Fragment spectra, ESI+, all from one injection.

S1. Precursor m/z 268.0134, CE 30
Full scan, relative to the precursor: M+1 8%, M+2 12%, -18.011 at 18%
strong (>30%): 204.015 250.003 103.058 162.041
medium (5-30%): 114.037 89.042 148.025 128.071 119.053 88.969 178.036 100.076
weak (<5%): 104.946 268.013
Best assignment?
Assigned ions: 250.003 C8H12NO2S3+, 204.015 C7H10NO2S2+, 103.058 C5H11S+. Ion C8H14NO3S3+, likely [M+H]+ of C8H13NO3S3; structure open. (p = 0.70). Eluted at 1.4 min.

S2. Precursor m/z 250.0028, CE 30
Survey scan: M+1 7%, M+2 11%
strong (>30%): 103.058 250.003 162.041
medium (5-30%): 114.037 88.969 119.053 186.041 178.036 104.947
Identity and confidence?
Best ion formula, uncertain: C8H12NO2S3+. This ion alone may not settle the call. (p = 0.69). Eluted at 1.4 min.

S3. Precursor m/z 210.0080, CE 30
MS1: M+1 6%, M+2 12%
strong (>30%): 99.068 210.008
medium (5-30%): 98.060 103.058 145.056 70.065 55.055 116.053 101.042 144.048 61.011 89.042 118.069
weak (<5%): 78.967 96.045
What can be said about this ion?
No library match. No formula scored well. Small ions: 70.065 C4H8N+, 55.055 C4H7+. Eluted at 1.4 min.

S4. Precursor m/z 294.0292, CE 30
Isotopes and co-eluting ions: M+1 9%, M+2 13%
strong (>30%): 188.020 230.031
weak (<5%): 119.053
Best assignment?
Assigned ions: 230.031 C9H12NO2S2+, 188.020 C7H10NOS2+. Best ion formula, uncertain: C10H16NO3S3+. (p = 0.57). Eluted at 1.4 min.

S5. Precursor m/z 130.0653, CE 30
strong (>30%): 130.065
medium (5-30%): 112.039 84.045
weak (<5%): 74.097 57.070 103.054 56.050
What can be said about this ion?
Best ion formula, uncertain: C9H8N+. The spectrum may be mixed. Eluted at 1.4 min.

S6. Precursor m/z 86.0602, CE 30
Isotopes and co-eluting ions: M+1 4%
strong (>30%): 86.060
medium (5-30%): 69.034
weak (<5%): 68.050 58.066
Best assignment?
Main product ions: 69.034 C4H5O+, 68.050 C4H6N+, 58.066 C3H8N+. Tentatively 2-Pyrrolidinone, OC1=NCCC1 or a related isomer (C4H7NO, [M+H]+). (p = 0.67). Eluted at 1.4 min.
Chance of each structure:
  2-Pyrrolidinone, OC1=NCCC1 as [M+H]+ 33%
  gamma-Aminobutyric acid, NCCCC(=O)O as [M+H-H2O]+ 5%
  none of these 62%

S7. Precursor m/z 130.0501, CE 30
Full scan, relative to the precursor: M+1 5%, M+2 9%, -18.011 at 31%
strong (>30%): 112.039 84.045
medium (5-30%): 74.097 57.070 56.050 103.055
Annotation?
Fragments: 112.039 C5H6NO2+, 84.045 C4H6NO+, 56.050 C3H6N+. Ion C5H8NO3+, likely [M+H]+ of C5H7NO3; structure open. (p = 0.71). Eluted at 1.4 min.

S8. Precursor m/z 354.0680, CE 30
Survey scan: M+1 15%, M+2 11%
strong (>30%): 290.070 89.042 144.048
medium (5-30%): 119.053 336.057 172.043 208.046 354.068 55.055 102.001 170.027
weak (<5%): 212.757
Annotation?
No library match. Candidate ion formulas, none certain: C12H20NO7S2+ 0.55. Top candidate: [M+H]+ of C12H19NO7S2. Under C12H20NO7S2+: fragment formulas: 290.070 C11H16NO6S+, 144.048 C6H10NOS+, 89.042 C4H9S+. Precursor loses H2O to 336.057. Eluted at 1.4 min.

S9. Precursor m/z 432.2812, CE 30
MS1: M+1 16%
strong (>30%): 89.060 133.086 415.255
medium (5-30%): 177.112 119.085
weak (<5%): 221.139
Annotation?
Fragments: 133.086 C6H13O3+, 89.060 C4H9O2+. Likely Nonaethylene glycol, OCCOCCOCCOCCOCCOCCOCCOCCOCCO (C18H38O10, [M+NH4]+). Likely class: Organooxygen compounds. (p = 0.88). Eluted at 1.4 min.
Chance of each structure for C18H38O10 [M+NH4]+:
  Nonaethylene glycol, OCCOCCOCCOCCOCCOCCOCCOCCOCCO 88%
  none of these 12%

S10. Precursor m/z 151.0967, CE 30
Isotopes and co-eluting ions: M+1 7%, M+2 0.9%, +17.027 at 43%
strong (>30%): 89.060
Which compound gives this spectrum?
Likely Triethylene glycol, OCCOCCOCCO (C6H14O4, [M+H]+). Likely class: Organooxygen compounds. (p = 0.73). Eluted at 1.5 min.
Chance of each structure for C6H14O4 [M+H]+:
  Triethylene glycol, OCCOCCOCCO 73%
  none of these 27%

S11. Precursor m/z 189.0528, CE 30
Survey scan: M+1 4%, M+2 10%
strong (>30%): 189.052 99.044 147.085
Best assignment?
Likely Triethylene glycol, OCCOCCOCCO (C6H14O4, [M+K]+). This ion alone may not settle the call. (p = 0.77). Eluted at 1.5 min.

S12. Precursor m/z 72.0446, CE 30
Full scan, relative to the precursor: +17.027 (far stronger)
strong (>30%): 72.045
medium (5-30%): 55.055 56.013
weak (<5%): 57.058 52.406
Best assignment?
Ion C3H6NO+, likely [M+H]+ of C3H5NO; structure open. Eluted at 1.5 min.

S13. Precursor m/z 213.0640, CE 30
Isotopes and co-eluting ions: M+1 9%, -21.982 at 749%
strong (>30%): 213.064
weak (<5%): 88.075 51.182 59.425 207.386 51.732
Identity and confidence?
Composition C10H10N2NaO2+; not identified further. This ion alone may not settle the call. Eluted at 1.5 min.

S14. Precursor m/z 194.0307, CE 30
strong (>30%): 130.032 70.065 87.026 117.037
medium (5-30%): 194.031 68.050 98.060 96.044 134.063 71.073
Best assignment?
Peaks explained: 130.032 C5H8NOS+, 117.037 C5H9OS+, 98.060 C5H8NO+, 87.026 C4H7S+, 70.065 C4H8N+, 68.050 C4H6N+. Best ion formula, uncertain: C6H12NO2S2+. (p = 0.57) The spectrum may be mixed. Eluted at 1.5 min.
Chance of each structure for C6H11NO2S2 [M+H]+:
  C[S+]([O-])C=CCCNC(=O)S (in silico) 14%
  none of these 86%

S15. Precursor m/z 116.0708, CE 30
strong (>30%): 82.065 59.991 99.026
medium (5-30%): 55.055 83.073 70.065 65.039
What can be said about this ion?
Composition C5H10NO2+; not identified further. The spectrum may be mixed. Eluted at 1.5 min.

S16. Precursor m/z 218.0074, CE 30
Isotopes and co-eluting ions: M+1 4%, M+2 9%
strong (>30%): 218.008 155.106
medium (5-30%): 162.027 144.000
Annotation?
Composition C6H13KNOS2+; not identified further. This ion alone may not settle the call. Eluted at 1.5 min.

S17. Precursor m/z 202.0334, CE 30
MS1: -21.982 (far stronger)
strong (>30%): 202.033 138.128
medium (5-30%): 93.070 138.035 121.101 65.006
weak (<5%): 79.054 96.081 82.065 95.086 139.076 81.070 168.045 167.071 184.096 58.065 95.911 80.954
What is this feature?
Composition C6H13NNaOS2+; not identified further. This ion alone may not settle the call. Eluted at 1.5 min.

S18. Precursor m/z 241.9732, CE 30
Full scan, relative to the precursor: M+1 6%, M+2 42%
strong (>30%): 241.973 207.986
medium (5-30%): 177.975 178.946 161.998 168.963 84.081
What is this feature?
Reads as inorganic or metal-containing ion. (p = 0.80). Eluted at 1.5 min.

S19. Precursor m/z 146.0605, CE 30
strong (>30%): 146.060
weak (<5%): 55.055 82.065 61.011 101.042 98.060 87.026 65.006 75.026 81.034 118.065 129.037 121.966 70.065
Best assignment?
Peaks explained: 118.065 C8H8N+, 81.034 C5H5O+. Best ion formula, uncertain: C9H8NO+. The spectrum may be mixed. Eluted at 1.5 min.

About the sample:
Species: Arabidopsis thaliana
MS platform: Thermo Q Exactive HF hybrid Orbitrap
Sample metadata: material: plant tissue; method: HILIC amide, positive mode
Data set: Arabidopsis Nit1 knockout metabolomics
